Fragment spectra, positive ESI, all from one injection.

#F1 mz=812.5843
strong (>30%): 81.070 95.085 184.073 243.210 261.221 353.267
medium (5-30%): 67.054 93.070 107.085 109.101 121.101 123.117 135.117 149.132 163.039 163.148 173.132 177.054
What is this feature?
Fragments with one fitting formula: 173.132 C13H17+, 163.148 C12H19+, 149.132 C11H17+, 135.117 C10H15+, 123.117 C9H15+, 109.101 C8H13+, 107.085 C8H11+, 95.085 C7H11+, 93.070 C7H9+, 81.070 C6H9+, 67.054 C5H7+. Retention time: 9.6 min.

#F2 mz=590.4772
strong (>30%): 275.200 [C18H27O2+] 293.211 [C18H29O3+]
medium (5-30%): 67.054 [C5H7+] 81.070 [C6H9+] 83.085 [C6H11+] 93.070 [C7H9+] 95.085 [C7H11+] 105.070 [C8H9+] 107.085 [C8H11+] 109.101 [C8H13+] 119.085 [C9H11+] 121.101 133.101 [C10H13+] 147.117 [C11H15+] 149.096 [C10H13O+] 189.112 [C9H17O4+] 257.189 [C18H25O+] 276.203
What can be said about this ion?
C36H64NO5+; most likely C36H60O5 as [M+NH4]+. No structure assigned. This scan alone may not settle the call. Retention time: 9.6 min.

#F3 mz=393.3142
strong (>30%): 69.070 [C5H9+] 393.314 [precursor]
medium (5-30%): 57.070 [C4H9+] 83.085 [C6H11+] 95.085 [C7H11+] 109.101 [C8H13+] 157.101 [C12H13+] 173.096 [C12H13O+] 182.117 268.181 [C19H24O+•]
weak (<5%): 81.070 [C6H9+] 131.085 [C10H11+] 155.085 [C12H11+] 195.116 [C15H15+ loss of C13H26O] 213.163 [C16H21+ loss of C12H20O] 249.163 [C19H21+ loss of C9H20O] 251.179 [C19H23+ loss of C9H18O] 269.189 [C19H25O+ loss of C9H16]
What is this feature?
C28H41O+; most likely C28H40O as [M+H]+. No structure assigned. Retention time: 9.6 min.
Structure candidates for C28H40O [M+H]+, most likely first: Ergosta-4,6,8(14),22-tetraen-3-one, CC(C)C(C)C=CC(C)C1CCC2=C3C=CC4=CC(=O)CCC4(C)C3CCC21C: 39%; not listed: 61%

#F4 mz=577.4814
strong (>30%): 67.054 [C5H7+] 69.070 [C5H9+] 81.070 [C6H9+] 83.085 [C6H11+] 95.085 [C7H11+] 97.101 [C7H13+] 109.101 [C8H13+] 123.117 [C9H15+] 279.231 [C18H31O2+]
medium (5-30%): 57.070 [C4H9+] 71.085 [C5H11+] 93.070 [C7H9+] 107.085 [C8H11+] 111.117 [C8H15+] 121.101 135.117 [C10H15+] 137.132 [C10H17+] 147.117 [C11H15+]
Annotation?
Ion formula probably C36H65O5+. Class: Glycerolipids. This scan alone may not settle the call. Retention time: 9.6 min.

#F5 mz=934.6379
strong (>30%): 163.111 [C11H15O+] 219.174 [C15H23O+] 415.174 [C23H27O7+] 471.236 [C27H35O7+] 527.299 [C31H43O7+]
medium (5-30%): 83.049 [C5H7O+] 107.049 [C7H7O+] 149.059 [C9H9O2+] 416.177 528.302 563.225 581.236 [C32H37O10+] 583.361 [C35H51O7+] 619.287 637.298 [C36H45O10+] 675.349 693.360 [C40H53O10+] 731.412
Which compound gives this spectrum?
Tentatively CC(C)(C)c1cc(CCC(=O)OCC(CO)(COC(=O)CCc2cc(C(C)(C)C)c(O)c(C(C)(C)C)c2)COC(=O)CCc2cc(C(C)(C)C)c(O)c(C(C)(C)C)c2)cc(C(C)(C)C)c1O (C56H84O10, [M+NH4]+). Class: Benzene and substituted derivatives. Retention time: 9.6 min.
Structure candidates for C56H84O10 [M+NH4]+, most likely first: CC(C)(C)c1cc(CCC(=O)OCC(CO)(COC(=O)CCc2cc(C(C)(C)C)c(O)c(C(C)(C)C)c2)COC(=O)CCc2cc(C(C)(C)C)c(O)c(C(C)(C)C)c2)cc(C(C)(C)C)c1O: 64%; not listed: 36%

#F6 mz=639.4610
strong (>30%): 109.101 [C8H13+] 145.101 [C11H13+] 187.148 [C14H19+] 192.060 359.220 [C22H31O4+]
medium (5-30%): 67.054 [C5H7+] 81.070 [C6H9+] 95.085 [C7H11+] 107.085 [C8H11+] 119.085 [C9H11+] 133.101 [C10H13+] 147.117 [C11H15+] 159.117 [C12H15+] 219.174 [C15H23O+] 281.189 [C20H25O+] 309.184 [C21H25O2+] 327.195 [C21H27O3+] 341.210 [C22H29O3+]
Annotation?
Ion formula probably C40H63O6+. Retention time: 9.6 min.

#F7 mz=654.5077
strong (>30%): 109.101 [C8H13+] 329.210 [C21H29O3+]
medium (5-30%): 81.070 [C6H9+] 95.049 [C6H7O+] 95.085 [C7H11+] 107.085 [C8H11+] 119.085 [C9H11+] 133.101 [C10H13+] 141.054 [C7H9O3+] 145.101 [C11H13+] 147.116 [C11H15+] 187.148 [C14H19+] 189.163 [C14H21+] 247.132 [C15H19O3+] 273.148 [C17H21O3+] 293.189 [C21H25O+] 311.200 [C21H27O2+] 330.213
What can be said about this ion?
C41H68NO5+; most likely C41H64O5 as [M+NH4]+. No structure assigned. Retention time: 9.6 min.

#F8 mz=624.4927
strong (>30%): 319.223 [C18H32NaO3+] 624.494 [precursor]
medium (5-30%): 198.112 [C10H16NO3+]
weak (<5%): 67.054 [C5H7+] 81.070 [C6H9+] 95.085 [C7H11+] 109.101 [C8H13+] 147.116 [C11H15+] 306.278 [C20H36NO+] 307.282 308.294 [C20H38NO+] 309.298 320.227 328.260 [C20H35NNaO+]
Best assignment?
Ion formula probably C38H67NNaO4+. Another ion of the same compound would help confirm this. Retention time: 9.6 min.

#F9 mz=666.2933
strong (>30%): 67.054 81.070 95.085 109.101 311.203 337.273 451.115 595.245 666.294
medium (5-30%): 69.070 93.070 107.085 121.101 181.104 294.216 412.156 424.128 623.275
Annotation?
Fragments with one fitting formula: 109.101 C8H13+, 107.085 C8H11+, 95.085 C7H11+, 93.070 C7H9+, 81.070 C6H9+, 69.070 C5H9+, 67.054 C5H7+. Retention time: 9.6 min.

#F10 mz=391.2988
strong (>30%): 69.070 [C5H9+] 266.166 [C19H22O+•] 391.298 [precursor]
medium (5-30%): 57.070 [C4H9+] 83.085 [C6H11+] 125.132 [C9H17+] 173.096 [C12H13O+] 211.111 [C15H15O+ loss of C13H24] 251.142 [C18H19O+ loss of C10H20] 265.158 [C19H21O+ loss of C9H18] 267.172
weak (<5%): 81.070 [C6H9+] 171.080 [C12H11O+]
Which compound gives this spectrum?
Ion formula probably C28H39O+. Another ion of the same compound would help confirm this. Retention time: 9.6 min.

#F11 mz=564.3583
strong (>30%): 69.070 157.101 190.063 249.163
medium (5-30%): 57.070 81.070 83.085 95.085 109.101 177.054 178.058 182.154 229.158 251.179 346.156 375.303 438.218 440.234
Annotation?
Fragments with one fitting formula: 157.101 C12H13+, 109.101 C8H13+, 95.085 C7H11+, 83.085 C6H11+, 81.070 C6H9+, 69.070 C5H9+, 57.070 C4H9+. Retention time: 9.7 min.

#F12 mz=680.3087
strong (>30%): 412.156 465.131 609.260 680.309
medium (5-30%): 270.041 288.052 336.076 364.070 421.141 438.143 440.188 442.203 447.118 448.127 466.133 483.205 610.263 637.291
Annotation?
Unassigned. Retention time: 9.7 min.

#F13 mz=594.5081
strong (>30%): 81.070 [C6H9+] 95.085 [C7H11+] 109.101 [C8H13+] 113.096 [C7H13O+] 279.231 [C18H31O2+] 297.242 [C18H33O3+]
medium (5-30%): 67.054 [C5H7+] 69.070 [C5H9+] 83.085 [C6H11+] 97.101 [C7H13+] 123.117 [C9H15+] 137.132 [C10H17+] 184.169 [C11H22NO+] 261.221 [C18H29O+] 315.192 317.208 450.440 566.560
Identity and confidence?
Ion formula probably C36H68NO5+. Retention time: 9.7 min.

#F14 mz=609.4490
strong (>30%): 109.101 [C8H13+] 329.210 [C21H29O3+]
medium (5-30%): 67.054 [C5H7+] 95.049 [C6H7O+] 107.085 [C8H11+] 119.085 [C9H11+] 123.044 [C7H7O2+] 133.101 [C10H13+] 141.054 [C7H9O3+] 145.101 [C11H13+] 147.116 [C11H15+] 187.148 [C14H19+] 189.163 [C14H21+] 247.132 [C15H19O3+] 273.148 [C17H21O3+] 293.189 [C21H25O+] 311.200 [C21H27O2+] 330.214
Identity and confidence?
C39H61O5+; most likely C39H60O5 as [M+H]+. No structure assigned. This scan alone may not settle the call. Retention time: 9.7 min.

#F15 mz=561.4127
strong (>30%): 177.054 [C10H9O3+]
medium (5-30%): 81.070 [C6H9+] 93.070 [C7H9+] 95.085 [C7H11+] 107.085 [C8H11+] 109.101 [C8H13+] 121.101 123.044 [C7H7O2+] 135.117 [C10H15+] 145.028 [C9H5O2+] 178.057 191.179 [C14H23+] 350.240 420.391
weak (<5%): 67.054 [C5H7+] 69.070 [C5H9+] 314.219 332.229
Best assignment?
C34H57O6+; most likely C34H56O6 as [M+H]+. No structure assigned. This scan alone may not settle the call. Retention time: 9.7 min.
Structure candidates for C34H56O6 [M+H]+, most likely first: COc1cc(C=CC(=O)OCCCCCCCCCCCCCCCCCCCCCCCC(=O)O)ccc1O (in silico): 14%; not listed: 86%

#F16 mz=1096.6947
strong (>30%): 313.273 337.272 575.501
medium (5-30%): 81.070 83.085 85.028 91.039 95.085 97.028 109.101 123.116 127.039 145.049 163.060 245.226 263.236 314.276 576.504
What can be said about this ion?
Fragments with one fitting formula: 145.049 C6H9O4+, 127.039 C6H7O3+, 123.116 C9H15+, 109.101 C8H13+, 97.028 C5H5O2+, 95.085 C7H11+, 91.039 C3H7O3+, 85.028 C4H5O2+, 83.085 C6H11+, 81.070 C6H9+. Retention time: 9.7 min.

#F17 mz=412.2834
strong (>30%): 182.117 [C10H16NO2+] 214.107 412.283 [precursor]
medium (5-30%): 143.085 [C11H11+] 170.117 [C9H16NO2+] 196.096 [C10H14NO3+] 196.133 [C11H18NO2+] 213.163 [C16H21+ loss of C10H17NO3] 215.110 217.194 [C16H25+ loss of C10H13NO3] 224.164 [C13H22NO2+ loss of C13H16O] 225.163 [C17H21+ loss of C9H17NO3] 231.174 [C16H23O+ loss of C10H15NO2] 384.289 [C25H38NO2+ loss of CO] 394.273 [C26H36NO2+ loss of H2O]
weak (<5%): 183.120 201.163 [C15H21+] 395.276
What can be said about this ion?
Ion formula C26H38NO3+; adduct and structure open. Class: Prenol lipids. Retention time: 9.7 min.

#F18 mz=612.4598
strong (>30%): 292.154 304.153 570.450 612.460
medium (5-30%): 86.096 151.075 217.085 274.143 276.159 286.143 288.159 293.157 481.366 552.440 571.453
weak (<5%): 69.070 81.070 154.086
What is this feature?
Mass differences fit C2H2O to 570.450, C2H4O2 to 552.440. Candidate ion formulas, none certain: C38H62NO5+ (87% of fragment height). Assuming C38H62NO5+: fragment formulas: 570.450 C36H60NO4+, 552.440 C36H58NO3+, 481.366 C32H49O3+, 304.153 C17H22NO4+, 292.154 C16H22NO4+, 288.159 C17H22NO3+, 286.143 C17H20NO3+, 276.159 C16H22NO3+, 274.143 C16H20NO3+, 217.085 C13H13O3+, 154.086 C8H12NO2+, 151.075 C9H11O2+, 81.070 C6H9+, 69.070 C5H9+. Retention time: 9.7 min.

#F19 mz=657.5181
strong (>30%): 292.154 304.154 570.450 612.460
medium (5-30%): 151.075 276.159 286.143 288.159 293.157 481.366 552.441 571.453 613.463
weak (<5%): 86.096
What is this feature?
Mass differences fit C2H7N to 612.460. Candidate ion formulas, none certain: C40H69N2O5+ (82% of fragment height). Assuming C40H69N2O5+: fragments: 612.460 C38H62NO5+, 570.450 C36H60NO4+, 552.441 C36H58NO3+, 481.366 C32H49O3+, 304.154 C17H22NO4+, 292.154 C16H22NO4+, 288.159 C17H22NO3+, 286.143 C17H20NO3+, 276.159 C16H22NO3+, 151.075 C9H11O2+, 86.096 C5H12N+. Retention time: 9.7 min.

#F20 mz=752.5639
strong (>30%): 81.070 [C6H9+] 95.085 [C7H11+] 257.226 [C19H29+] 274.252 [C19H32N+] 276.268 [C19H34N+] 280.263 [C18H34NO+] 554.491 [C37H64NO2+ loss of C6H14O7]
medium (5-30%): 67.054 [C5H7+] 97.101 [C7H13+] 105.070 [C8H9+] 109.101 [C8H13+] 119.085 [C9H11+] 131.085 [C10H11+] 133.101 [C10H13+] 145.101 [C11H13+] 275.235 536.482 572.502 [C37H66NO3+ loss of C6H12O6]
Best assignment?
Likely the lipid HexCer 37:4;O3 (C43H77NO9, [M+H]+). Retention time: 9.7 min.

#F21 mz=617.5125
strong (>30%): 67.054 [C5H7+] 81.070 [C6H9+] 95.085 [C7H11+] 617.512 [precursor]
medium (5-30%): 69.070 [C5H9+] 83.085 [C6H11+] 93.070 [C7H9+] 97.101 [C7H13+] 107.085 [C8H11+] 109.101 [C8H13+] 119.085 [C9H11+] 121.101 123.117 [C9H15+] 135.117 [C10H15+] 149.132 [C11H17+] 261.221 [C18H29O+] 339.289 [C21H39O3+] 599.502 [C39H67O4+ loss of H2O]
What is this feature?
Ion formula probably C39H69O5+. Retention time: 9.7 min.

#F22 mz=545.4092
strong (>30%): 545.409 [precursor]
medium (5-30%): 69.070 [C5H9+] 156.102 [C8H14NO2+] 170.096 [C12H12N+] 390.314 [C28H40N+ loss of C8H13NO2]
weak (<5%): 57.070 [C4H9+] 81.070 [C6H9+] 83.085 [C6H11+] 95.085 [C7H11+] 144.080 [C10H10N+] 158.060 [C10H8NO+] 158.096 [C11H12N+] 246.149 [C15H20NO2+] 266.191 [C19H24N+] 325.190 [C20H25N2O2+] 352.299 [C25H38N+ loss of C11H15NO2] 391.317 528.383 [C36H50NO2+ loss of NH3]
Identity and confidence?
Ion formula probably C36H53N2O2+. Retention time: 9.7 min.

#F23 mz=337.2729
strong (>30%): 67.054 [C5H7+] 69.070 [C5H9+] 81.070 [C6H9+] 95.085 [C7H11+] 337.273 [precursor]
medium (5-30%): 55.054 [C4H7+] 57.034 [C3H5O+] 83.085 [C6H11+] 93.070 [C7H9+] 97.101 [C7H13+] 107.085 [C8H11+] 109.101 [C8H13+] 119.085 [C9H11+] 121.101 123.117 [C9H15+] 133.101 [C10H13+] 231.954 263.236 [C18H31O+ loss of C3H6O2]
Identity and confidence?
Likely the lipid MG 18:2 (C21H38O4, [M+H-H2O]+). Retention time: 9.7 min.

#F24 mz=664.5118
strong (>30%): 55.018 [C3H3O+] 67.054 [C5H7+] 81.070 [C6H9+] 95.085 [C7H11+] 109.101 [C8H13+] 125.096 [C8H13O+] 133.101 [C10H13+] 275.200 [C18H27O2+] 293.212 [C18H29O3+] 337.273 [C21H37O3+] 367.247 [C21H35O5+] 629.475 [C39H65O6+ loss of H2O + NH3]
medium (5-30%): 55.054 [C4H7+] 69.070 [C5H9+] 83.085 [C6H11+] 93.070 [C7H9+] 107.085 [C8H11+] 151.111 [C10H15O+]
Best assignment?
Ion formula probably C39H70NO7+. Retention time: 9.8 min.

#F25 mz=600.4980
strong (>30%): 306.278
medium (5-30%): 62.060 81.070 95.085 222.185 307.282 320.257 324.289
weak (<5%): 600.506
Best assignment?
Candidate ion formulas, none certain: C38H66NO4+ (90% of fragment height). Assuming C38H66NO4+: fragments: 324.289 C20H38NO2+, 320.257 C20H34NO2+, 306.278 C20H36NO+, 222.185 C14H24NO+, 95.085 C7H11+, 81.070 C6H9+. Retention time: 9.8 min.

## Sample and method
Organism: Alternaria
Instrument: Q Exactive
Run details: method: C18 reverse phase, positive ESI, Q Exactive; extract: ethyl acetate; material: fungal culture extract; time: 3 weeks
Project: Chemical and Genetic Fungal Diversity
Keywords: LCMS, ALTERNARIA
Repository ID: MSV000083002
